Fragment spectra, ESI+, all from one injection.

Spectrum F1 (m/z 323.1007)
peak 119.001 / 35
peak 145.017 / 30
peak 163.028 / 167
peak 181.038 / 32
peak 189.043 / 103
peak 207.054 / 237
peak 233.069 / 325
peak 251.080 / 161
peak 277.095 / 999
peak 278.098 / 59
Reads as metal adduct ion. Retention time: 0.5 min.

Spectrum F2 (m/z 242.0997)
peak 84.044 / 64 <C4H6NO+>
peak 84.960 / 76
peak 86.096 / 94 <C5H12N+>
peak 87.044 / 53 <C4H7O2+>
peak 89.060 / 999 <C4H9O2+>
peak 90.063 / 352
peak 91.064 / 364
peak 100.076 / 50 <C5H10NO+>
peak 112.037 / 80 <C3H7NNaO2+>
peak 133.086 / 231
peak 134.089 / 159
peak 135.090 / 227
peak 139.051 / 303
peak 140.107 / 65 <C8H14NO+>
peak 148.057 / 42
peak 153.052 / 58 <C6H10NaO3+ (C3H7NO2 lost)>
peak 156.995 / 42
peak 161.065 / 462
peak 196.133 / 67
peak 197.128 / 66
peak 224.090 / 55 <C9H15NNaO4+ (H2O lost)>
peak 242.100 / 729 <C9H17NNaO5+ precursor>
Tentatively pantothenic acid, CC(C)(CO)C(O)C(=O)NCCC(=O)O (C9H17NO5, [M+Na]+). A better scan would help confirm this. Retention time: 0.5 min.
Possible structures for C9H17NO5 [M+Na]+ (probability): pantothenic acid, CC(C)(CO)C(O)C(=O)NCCC(=O)O: 0.54; something else: 0.46

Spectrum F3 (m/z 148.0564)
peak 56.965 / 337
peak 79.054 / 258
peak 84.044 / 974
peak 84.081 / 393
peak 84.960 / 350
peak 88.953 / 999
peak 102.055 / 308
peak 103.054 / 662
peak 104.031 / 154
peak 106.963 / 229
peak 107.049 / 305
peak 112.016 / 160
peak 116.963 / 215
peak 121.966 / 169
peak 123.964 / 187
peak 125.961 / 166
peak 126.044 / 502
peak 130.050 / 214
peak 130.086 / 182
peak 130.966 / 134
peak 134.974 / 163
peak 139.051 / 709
No confident formula. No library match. Retention time: 0.6 min.

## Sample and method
Sample origin: Homo sapiens
Acquired on: Q Exactive
Study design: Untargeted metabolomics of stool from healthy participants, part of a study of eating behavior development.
Extract: ethanol-water (9:1)
Method: C18 RP-UHPLC, Q Exactive, positive mode
Clinical group: healthy
Material: stool
Study: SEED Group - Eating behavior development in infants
Keywords: Metabolomics
MassIVE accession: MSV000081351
